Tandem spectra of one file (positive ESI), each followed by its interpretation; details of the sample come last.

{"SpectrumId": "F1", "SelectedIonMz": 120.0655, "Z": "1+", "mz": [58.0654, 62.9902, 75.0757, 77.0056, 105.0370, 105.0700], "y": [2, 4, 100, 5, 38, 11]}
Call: Best ion formula, uncertain: C4H10NO3+. This scan alone may not settle the call. Much of the strong signal is not assigned to this ion. Eluted at 11.4 min. CE 53.

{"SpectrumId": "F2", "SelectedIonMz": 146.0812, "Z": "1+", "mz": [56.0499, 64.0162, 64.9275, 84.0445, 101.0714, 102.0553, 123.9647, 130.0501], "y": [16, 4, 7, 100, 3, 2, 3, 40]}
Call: Ion C6H12NO3+, likely [M+H]+ of C6H11NO3; structure open. Likely class: Carboxylic acids and derivatives. Confidence 0.86. Eluted at 11.8 min. CE 53.

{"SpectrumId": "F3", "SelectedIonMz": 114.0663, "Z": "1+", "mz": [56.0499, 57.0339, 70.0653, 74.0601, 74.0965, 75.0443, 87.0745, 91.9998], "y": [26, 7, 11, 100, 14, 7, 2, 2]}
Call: Ion formula C4H8N3O+; adduct and structure open. This scan alone may not settle the call. Confidence 0.97. Eluted at 11.8 min. CE 53.

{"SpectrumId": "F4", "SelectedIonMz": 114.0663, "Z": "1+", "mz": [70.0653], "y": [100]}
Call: Ion formula C4H8N3O+; adduct and structure open. This scan alone may not settle the call. Eluted at 11.9 min. CE 53.

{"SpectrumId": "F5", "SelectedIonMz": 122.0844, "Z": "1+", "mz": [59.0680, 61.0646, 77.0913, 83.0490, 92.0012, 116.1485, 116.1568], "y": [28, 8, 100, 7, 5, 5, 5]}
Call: Not annotated. Eluted at 11.9 min. CE 53.

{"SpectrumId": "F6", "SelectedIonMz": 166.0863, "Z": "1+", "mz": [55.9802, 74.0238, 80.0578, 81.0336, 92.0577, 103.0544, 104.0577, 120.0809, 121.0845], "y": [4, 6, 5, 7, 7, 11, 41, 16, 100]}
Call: Precursor loses CH2O2 to 120.0809. Ion formula C9H12NO2+; adduct and structure open. Much of the strong signal is not assigned to this ion. Eluted at 11.9 min. CE 53.

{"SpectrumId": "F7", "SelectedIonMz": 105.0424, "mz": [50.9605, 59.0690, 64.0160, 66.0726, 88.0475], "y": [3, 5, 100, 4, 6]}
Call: Best ion formula, uncertain: C4H6N2Na+. Another ion of the same compound would help confirm this. Confidence 0.79. Eluted at 12.1 min. CE 53.

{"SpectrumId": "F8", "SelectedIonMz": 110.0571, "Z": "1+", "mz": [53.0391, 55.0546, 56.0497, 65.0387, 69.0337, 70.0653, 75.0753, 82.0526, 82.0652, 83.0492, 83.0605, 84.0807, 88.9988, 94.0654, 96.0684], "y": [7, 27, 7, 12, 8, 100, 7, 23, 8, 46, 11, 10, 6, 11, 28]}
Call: Small ions: 70.0653 C4H8N+, 56.0497 C3H6N+, 55.0546 C4H7+. Eluted at 12.1 min. CE 53.

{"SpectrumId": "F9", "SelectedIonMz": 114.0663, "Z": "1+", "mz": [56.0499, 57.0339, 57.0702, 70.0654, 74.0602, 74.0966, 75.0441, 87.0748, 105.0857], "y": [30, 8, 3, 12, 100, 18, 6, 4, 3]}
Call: Ion formula C4H8N3O+; adduct and structure open. This scan alone may not settle the call. Confidence 0.96. Eluted at 12.2 min. CE 53.

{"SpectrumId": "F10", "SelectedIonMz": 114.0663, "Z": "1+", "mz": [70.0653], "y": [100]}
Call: Ion formula C4H8N3O+; adduct and structure open. Eluted at 12.2 min. CE 53.

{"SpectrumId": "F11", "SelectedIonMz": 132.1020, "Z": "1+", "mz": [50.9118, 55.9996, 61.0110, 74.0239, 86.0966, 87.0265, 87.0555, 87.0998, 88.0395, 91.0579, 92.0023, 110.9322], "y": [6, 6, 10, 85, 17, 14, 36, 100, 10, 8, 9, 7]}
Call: Precursor loses CH2O2 to 86.0966. Ion C6H14NO2+, likely [M+H]+ of C6H13NO2; structure open. Much of the strong signal is not assigned to this ion. Eluted at 12.2 min. CE 53.

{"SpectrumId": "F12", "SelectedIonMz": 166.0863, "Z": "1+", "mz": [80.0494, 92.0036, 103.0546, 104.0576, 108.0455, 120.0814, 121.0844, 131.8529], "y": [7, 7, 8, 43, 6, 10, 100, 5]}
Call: Precursor loses CH2O2 to 120.0814. Ion formula C9H12NO2+; adduct and structure open. Much of the strong signal is not assigned to this ion. Eluted at 12.4 min. CE 53.

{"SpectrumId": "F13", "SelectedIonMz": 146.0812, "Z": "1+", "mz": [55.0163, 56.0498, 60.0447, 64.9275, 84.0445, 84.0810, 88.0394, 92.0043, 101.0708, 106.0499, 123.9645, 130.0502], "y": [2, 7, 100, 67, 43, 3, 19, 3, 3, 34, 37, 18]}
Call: Ion C6H12NO3+, likely [M+H]+ of C6H11NO3; structure open. Likely class: Carboxylic acids and derivatives. Confidence 0.81. Eluted at 12.5 min. CE 53.
Structure candidates for C6H11NO3 [M+H]+, most likely first: 0.20 C=C(C)NC(CO)C(=O)O (in silico); 0.06 3-hydroxy-2-(prop-1-enylamino)propanoic acid, CC=CNC(CO)C(=O)O; 0.74 something else

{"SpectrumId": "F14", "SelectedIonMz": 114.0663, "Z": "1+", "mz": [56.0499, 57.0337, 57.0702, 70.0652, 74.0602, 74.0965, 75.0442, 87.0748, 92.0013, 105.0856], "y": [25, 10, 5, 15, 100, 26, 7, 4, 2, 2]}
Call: Ion formula C4H8N3O+; adduct and structure open. This scan alone may not settle the call. Confidence 0.96. Eluted at 12.6 min. CE 53.

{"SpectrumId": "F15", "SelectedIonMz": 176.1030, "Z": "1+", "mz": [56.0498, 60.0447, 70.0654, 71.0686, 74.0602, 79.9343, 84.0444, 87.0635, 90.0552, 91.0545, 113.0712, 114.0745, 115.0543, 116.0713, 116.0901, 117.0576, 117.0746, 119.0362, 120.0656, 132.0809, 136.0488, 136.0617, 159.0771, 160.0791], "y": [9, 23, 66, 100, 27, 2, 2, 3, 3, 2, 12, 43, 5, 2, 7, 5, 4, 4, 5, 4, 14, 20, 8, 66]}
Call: Ion formula C6H14N3O3+; adduct and structure open. Much of the strong signal is not assigned to this ion. Eluted at 12.6 min. CE 53.

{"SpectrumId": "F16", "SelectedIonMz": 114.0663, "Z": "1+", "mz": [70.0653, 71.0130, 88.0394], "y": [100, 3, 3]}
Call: Ion C4H8N3O+, likely [M+H]+ of C4H7N3O; structure open. Eluted at 12.6 min. CE 53.

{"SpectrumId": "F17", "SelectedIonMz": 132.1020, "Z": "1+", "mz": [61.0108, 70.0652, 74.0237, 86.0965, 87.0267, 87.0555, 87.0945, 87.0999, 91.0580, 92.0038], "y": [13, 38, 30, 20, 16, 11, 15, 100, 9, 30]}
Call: Precursor loses CH2O2 to 86.0965. Ion C6H14NO2+, likely [M+H]+ of C6H13NO2; structure open. Much of the strong signal is not assigned to this ion. Eluted at 12.6 min. CE 53.

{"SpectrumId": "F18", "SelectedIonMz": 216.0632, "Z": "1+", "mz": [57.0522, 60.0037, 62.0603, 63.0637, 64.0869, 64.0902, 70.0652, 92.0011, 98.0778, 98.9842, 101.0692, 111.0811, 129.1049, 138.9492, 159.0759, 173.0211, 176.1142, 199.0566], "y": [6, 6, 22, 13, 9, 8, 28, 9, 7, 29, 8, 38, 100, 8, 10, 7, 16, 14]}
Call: Best ion formula, uncertain: C5H15NO6P+. Much of the strong signal is not assigned to this ion. Eluted at 12.7 min. CE 53.

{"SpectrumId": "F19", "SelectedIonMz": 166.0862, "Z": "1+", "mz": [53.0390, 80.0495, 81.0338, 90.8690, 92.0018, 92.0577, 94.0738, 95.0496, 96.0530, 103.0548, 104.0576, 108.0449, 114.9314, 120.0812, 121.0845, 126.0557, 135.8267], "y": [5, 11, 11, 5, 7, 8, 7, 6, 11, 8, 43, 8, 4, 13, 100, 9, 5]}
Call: Precursor loses CH2O2 to 120.0812. Ion formula C9H12NO2+; adduct and structure open. Much of the strong signal is not assigned to this ion. Eluted at 12.8 min. CE 53.

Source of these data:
Sample origin: Mus musculus
Instrument: Thermo Q Exactive Orbitrap
Treatment: vehicle (saline)
Material: duodenum intestinal content
Time: 4 h after injection
This injection: sample source: Intestinal content; treatment group: Vehicle; chromatography: HILIC; Merck SeQuant ZIC-HILIC (150 x 2.1 mm, 5 µm)
Study: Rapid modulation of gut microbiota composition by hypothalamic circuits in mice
